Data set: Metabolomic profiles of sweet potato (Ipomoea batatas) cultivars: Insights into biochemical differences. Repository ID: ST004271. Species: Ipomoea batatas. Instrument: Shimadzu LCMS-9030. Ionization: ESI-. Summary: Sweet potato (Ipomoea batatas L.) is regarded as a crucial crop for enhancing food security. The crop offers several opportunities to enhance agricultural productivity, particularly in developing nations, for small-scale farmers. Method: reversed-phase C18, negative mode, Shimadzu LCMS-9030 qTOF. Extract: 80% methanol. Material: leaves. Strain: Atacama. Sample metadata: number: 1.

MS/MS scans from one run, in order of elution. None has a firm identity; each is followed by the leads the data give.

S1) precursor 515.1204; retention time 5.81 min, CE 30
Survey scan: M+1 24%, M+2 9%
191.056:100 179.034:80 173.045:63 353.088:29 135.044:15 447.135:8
[M-H]- of C25H24O12, probably 3,4-di-O-caffeoylquinic acid, O=C(C=Cc1ccc(O)c(O)c1)OC1CC(O)(C(=O)O)CC(O)C1OC(=O)C=Cc1ccc(O)c(O)c1. Likely class: Organooxygen compounds.
Candidates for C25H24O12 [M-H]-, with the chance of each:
3,4-di-O-caffeoylquinic acid, O=C(C=Cc1ccc(O)c(O)c1)OC1CC(O)(C(=O)O)CC(O)C1OC(=O)C=Cc1ccc(O)c(O)c1 (70%)
Isochlorogenic acid A, O=C(C=Cc1ccc(O)c(O)c1)OC1CC(O)(C(=O)O)CC(OC(=O)C=Cc2ccc(O)c(O)c2)C1O (5%)
none of these (25%)
Assigned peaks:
353.088 C16H17O9-
191.056 C7H11O6- quinate
179.034 C9H7O4- caffeate
173.045 C7H9O5-

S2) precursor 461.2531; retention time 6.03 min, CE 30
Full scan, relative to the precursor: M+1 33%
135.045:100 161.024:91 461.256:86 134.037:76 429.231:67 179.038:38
Ion formula probably C26H37O7-.
Assigned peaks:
461.256 C26H37O7- precursor
161.024 C9H5O3-
135.045 C8H7O2-
134.037 C8H6O2-•

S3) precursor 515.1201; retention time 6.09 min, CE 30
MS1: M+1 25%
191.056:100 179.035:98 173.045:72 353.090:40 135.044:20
[M-H]- of C25H24O12, probably 3,4-di-O-caffeoylquinic acid, O=C(C=Cc1ccc(O)c(O)c1)OC1CC(O)(C(=O)O)CC(O)C1OC(=O)C=Cc1ccc(O)c(O)c1. Likely class: Organooxygen compounds.
Candidates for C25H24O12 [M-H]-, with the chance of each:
3,4-di-O-caffeoylquinic acid, O=C(C=Cc1ccc(O)c(O)c1)OC1CC(O)(C(=O)O)CC(O)C1OC(=O)C=Cc1ccc(O)c(O)c1 (70%)
Isochlorogenic acid A, O=C(C=Cc1ccc(O)c(O)c1)OC1CC(O)(C(=O)O)CC(OC(=O)C=Cc2ccc(O)c(O)c2)C1O (5%)
none of these (25%)
Assigned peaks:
191.056 C7H11O6- quinate
179.035 C9H7O4- caffeate
173.045 C7H9O5-
135.044 C8H7O2-

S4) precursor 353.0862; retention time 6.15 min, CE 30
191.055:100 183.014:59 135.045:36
Likely Chlorogenic Acid, O=C(C=Cc1ccc(O)c(O)c1)OC1CC(O)(C(=O)O)CC(O)C1O or a close isomer (C16H18O9, [M-H]-).
Candidates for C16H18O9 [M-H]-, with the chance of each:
Chlorogenic Acid, O=C(C=Cc1ccc(O)c(O)c1)OC1CC(O)(C(=O)O)CC(O)C1O (21%)
none of these (79%)
Assigned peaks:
191.055 C7H11O6-
183.014 C4H7O8-
135.045 C8H7O2-

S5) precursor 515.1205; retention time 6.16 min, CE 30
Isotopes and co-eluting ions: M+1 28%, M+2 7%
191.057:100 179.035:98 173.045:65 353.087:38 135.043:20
[M-H]- of C25H24O12, probably 3,4-di-O-caffeoylquinic acid, O=C(C=Cc1ccc(O)c(O)c1)OC1CC(O)(C(=O)O)CC(O)C1OC(=O)C=Cc1ccc(O)c(O)c1. Likely class: Organooxygen compounds.
Candidates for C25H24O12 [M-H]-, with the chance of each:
3,4-di-O-caffeoylquinic acid, O=C(C=Cc1ccc(O)c(O)c1)OC1CC(O)(C(=O)O)CC(O)C1OC(=O)C=Cc1ccc(O)c(O)c1 (70%)
Isochlorogenic acid A, O=C(C=Cc1ccc(O)c(O)c1)OC1CC(O)(C(=O)O)CC(OC(=O)C=Cc2ccc(O)c(O)c2)C1O (5%)
none of these (25%)
Assigned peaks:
353.087 C16H17O9-
191.057 C7H11O6- quinate
179.035 C9H7O4- caffeate
173.045 C7H9O5-

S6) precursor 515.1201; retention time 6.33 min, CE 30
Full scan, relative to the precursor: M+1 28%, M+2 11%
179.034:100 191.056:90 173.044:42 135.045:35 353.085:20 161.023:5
[M-H]- of C25H24O12, probably 3,4-di-O-caffeoylquinic acid, O=C(C=Cc1ccc(O)c(O)c1)OC1CC(O)(C(=O)O)CC(O)C1OC(=O)C=Cc1ccc(O)c(O)c1.
Candidates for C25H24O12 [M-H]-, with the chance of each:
3,4-di-O-caffeoylquinic acid, O=C(C=Cc1ccc(O)c(O)c1)OC1CC(O)(C(=O)O)CC(O)C1OC(=O)C=Cc1ccc(O)c(O)c1 (70%)
Isochlorogenic acid A, O=C(C=Cc1ccc(O)c(O)c1)OC1CC(O)(C(=O)O)CC(OC(=O)C=Cc2ccc(O)c(O)c2)C1O (5%)
none of these (25%)
Assigned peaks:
353.085 C16H17O9-
191.056 C7H11O6- quinate
179.034 C9H7O4- caffeate
173.044 C7H9O5-
135.045 C8H7O2-

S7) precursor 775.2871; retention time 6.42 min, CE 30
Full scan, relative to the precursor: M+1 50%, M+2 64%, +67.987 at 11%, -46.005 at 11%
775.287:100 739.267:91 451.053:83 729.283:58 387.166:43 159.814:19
Losses from the precursor: 2 H2O to 739.267, CH2O2 to 729.283.

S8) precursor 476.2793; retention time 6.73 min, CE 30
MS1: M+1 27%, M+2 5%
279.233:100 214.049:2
Probably LPE 18:2, C23H44NO7P, as [M-H]-.
Assigned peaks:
279.233 C18H31O2-

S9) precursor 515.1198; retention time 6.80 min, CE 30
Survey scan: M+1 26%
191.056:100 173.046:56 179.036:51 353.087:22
[M-H]- of C25H24O12; best candidate, uncertain: 3,4-di-O-caffeoylquinic acid, O=C(C=Cc1ccc(O)c(O)c1)OC1CC(O)(C(=O)O)CC(O)C1OC(=O)C=Cc1ccc(O)c(O)c1.
Candidates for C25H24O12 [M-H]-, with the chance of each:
3,4-di-O-caffeoylquinic acid, O=C(C=Cc1ccc(O)c(O)c1)OC1CC(O)(C(=O)O)CC(O)C1OC(=O)C=Cc1ccc(O)c(O)c1 (70%)
Isochlorogenic acid A, O=C(C=Cc1ccc(O)c(O)c1)OC1CC(O)(C(=O)O)CC(OC(=O)C=Cc2ccc(O)c(O)c2)C1O (5%)
none of these (25%)
Assigned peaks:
353.087 C16H17O9-
191.056 C7H11O6-
173.046 C7H9O5-

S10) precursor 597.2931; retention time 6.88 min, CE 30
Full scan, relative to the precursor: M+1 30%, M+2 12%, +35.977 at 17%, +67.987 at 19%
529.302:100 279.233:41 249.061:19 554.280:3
Ion formula probably C28H46NaO12-. Another ion of the same compound would help confirm this.
Assigned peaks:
529.302 C27H45O10-
279.233 C18H31O2-
249.061 C9H13O8-

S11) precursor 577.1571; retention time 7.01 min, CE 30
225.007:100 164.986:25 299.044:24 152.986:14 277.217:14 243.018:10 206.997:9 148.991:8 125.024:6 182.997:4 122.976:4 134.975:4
Formula candidates: C24H33O14S-, score 0.20. The spectrum may be mixed.

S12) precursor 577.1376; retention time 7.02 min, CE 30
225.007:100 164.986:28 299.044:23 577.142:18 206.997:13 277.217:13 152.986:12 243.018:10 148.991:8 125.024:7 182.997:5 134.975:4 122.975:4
Formula candidates: C27H29O12S-, score 0.45. The spectrum may be mixed.

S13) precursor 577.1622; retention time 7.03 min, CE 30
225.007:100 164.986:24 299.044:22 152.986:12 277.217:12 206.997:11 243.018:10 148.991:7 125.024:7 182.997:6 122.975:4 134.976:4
Formula candidates: C24H33O14S-, score 0.44. The spectrum may be mixed.

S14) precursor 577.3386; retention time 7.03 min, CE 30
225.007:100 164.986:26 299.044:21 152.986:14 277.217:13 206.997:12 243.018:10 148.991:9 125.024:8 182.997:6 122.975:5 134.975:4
Formula candidates: C29H53O9S-, score 0.20. The spectrum may be mixed.

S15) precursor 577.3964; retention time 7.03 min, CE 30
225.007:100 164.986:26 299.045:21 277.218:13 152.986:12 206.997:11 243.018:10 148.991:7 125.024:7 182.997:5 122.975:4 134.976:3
Formula candidates: C24H58N4O9P-, score 0.41. The spectrum may be mixed.

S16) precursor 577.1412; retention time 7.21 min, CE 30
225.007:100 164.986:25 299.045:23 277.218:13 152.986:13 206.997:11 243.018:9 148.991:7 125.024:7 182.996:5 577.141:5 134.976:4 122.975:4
Formula candidates: C27H29O12S-, score 0.21. The spectrum may be mixed.

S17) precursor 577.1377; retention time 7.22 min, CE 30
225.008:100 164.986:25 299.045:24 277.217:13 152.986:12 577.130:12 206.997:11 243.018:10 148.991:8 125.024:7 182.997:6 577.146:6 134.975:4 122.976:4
Formula candidates: C27H29O12S-, score 0.45. The spectrum may be mixed.

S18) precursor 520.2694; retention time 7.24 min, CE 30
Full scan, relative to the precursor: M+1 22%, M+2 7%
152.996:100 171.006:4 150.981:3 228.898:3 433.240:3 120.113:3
A weak lead: LPS 18:2, C24H44NO9P, [M-H]-.
Assigned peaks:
171.006 C3H8O6P-
152.996 C3H6O5P-

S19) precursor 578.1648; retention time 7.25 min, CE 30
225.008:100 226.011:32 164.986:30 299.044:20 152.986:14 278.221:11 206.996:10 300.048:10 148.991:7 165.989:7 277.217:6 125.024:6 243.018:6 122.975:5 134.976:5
Formula candidates: C22H32N3O13S-, score 0.16. The spectrum may be mixed.
